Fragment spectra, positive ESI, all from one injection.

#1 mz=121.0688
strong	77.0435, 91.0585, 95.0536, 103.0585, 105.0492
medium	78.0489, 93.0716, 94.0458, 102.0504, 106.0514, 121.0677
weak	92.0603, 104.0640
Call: Ion formula probably C5H13OS+. A better scan would help confirm this. RT = 30 s

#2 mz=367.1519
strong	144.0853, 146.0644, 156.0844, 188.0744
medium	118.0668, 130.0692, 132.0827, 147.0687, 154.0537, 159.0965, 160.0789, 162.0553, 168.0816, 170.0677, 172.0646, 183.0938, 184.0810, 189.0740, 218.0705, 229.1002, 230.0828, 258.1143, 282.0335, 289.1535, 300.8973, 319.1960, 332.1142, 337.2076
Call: Ion formula probably C17H23N2O7+. This spectrum alone may not be enough to confirm it. Much of the strong signal is not assigned to this ion. RT = 114 s

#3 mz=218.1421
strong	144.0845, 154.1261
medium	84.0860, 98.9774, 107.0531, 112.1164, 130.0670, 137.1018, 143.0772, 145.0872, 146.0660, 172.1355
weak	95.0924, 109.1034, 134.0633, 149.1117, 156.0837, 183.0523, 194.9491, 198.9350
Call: Losses from the precursor: CH2O2 + H2O to 154.1261. RT = 150 s

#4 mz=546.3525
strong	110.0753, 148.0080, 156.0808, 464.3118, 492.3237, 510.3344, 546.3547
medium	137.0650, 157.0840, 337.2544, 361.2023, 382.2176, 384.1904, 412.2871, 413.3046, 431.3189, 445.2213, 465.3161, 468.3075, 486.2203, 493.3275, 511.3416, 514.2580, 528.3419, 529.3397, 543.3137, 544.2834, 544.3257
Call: Losses from the precursor: H2O to 528.3419, 2 H2O to 510.3344, 3 H2O to 492.3237, C6H6 to 468.3075. RT = 273 s

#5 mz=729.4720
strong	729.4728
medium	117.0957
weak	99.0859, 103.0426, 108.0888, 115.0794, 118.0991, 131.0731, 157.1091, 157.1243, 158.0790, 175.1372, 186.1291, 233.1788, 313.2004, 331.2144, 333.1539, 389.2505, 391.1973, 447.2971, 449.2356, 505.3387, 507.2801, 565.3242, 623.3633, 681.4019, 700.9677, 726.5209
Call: Unassigned. RT = 487 s

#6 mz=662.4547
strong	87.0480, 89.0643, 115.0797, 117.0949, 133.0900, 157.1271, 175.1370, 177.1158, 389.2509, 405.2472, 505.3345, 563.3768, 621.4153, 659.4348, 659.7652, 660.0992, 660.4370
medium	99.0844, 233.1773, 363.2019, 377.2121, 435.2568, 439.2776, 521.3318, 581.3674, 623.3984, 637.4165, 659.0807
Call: Ion formula probably C34H64NO11+. This spectrum alone may not be enough to confirm it. RT = 535 s

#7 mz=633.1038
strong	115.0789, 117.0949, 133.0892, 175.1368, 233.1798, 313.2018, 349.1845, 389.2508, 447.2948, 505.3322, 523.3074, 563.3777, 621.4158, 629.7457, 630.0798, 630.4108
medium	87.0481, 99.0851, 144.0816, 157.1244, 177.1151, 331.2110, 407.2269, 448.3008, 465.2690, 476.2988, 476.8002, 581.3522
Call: No annotation. RT = 544 s

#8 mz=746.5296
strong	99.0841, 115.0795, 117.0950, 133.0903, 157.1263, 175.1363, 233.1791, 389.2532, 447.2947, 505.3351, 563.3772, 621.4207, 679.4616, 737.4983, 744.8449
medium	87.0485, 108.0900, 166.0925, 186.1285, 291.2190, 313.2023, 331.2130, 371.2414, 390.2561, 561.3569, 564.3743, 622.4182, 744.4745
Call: Ion formula probably C36H76NO14+. This spectrum alone may not be enough to confirm it. RT = 553 s

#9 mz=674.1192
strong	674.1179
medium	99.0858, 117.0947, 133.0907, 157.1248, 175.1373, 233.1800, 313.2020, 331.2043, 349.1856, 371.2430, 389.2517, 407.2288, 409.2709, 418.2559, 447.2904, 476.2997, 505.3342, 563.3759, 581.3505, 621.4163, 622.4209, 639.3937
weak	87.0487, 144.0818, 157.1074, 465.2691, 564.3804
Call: Unknown. RT = 568 s

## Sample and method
Species: Mus musculus
MS platform: impact
Latitude and longitude as deposited: 32.84 N, 117.26 W
Extract: 50% methanol
Material: feces
Method: LC-MS C18 positive ESI, maXis Impact
Health: Chagas disease (infected)
Treatment: Trypanosoma cruzi infection (CL+Luc)
Time: day 21 post-infection
Infection phase: post
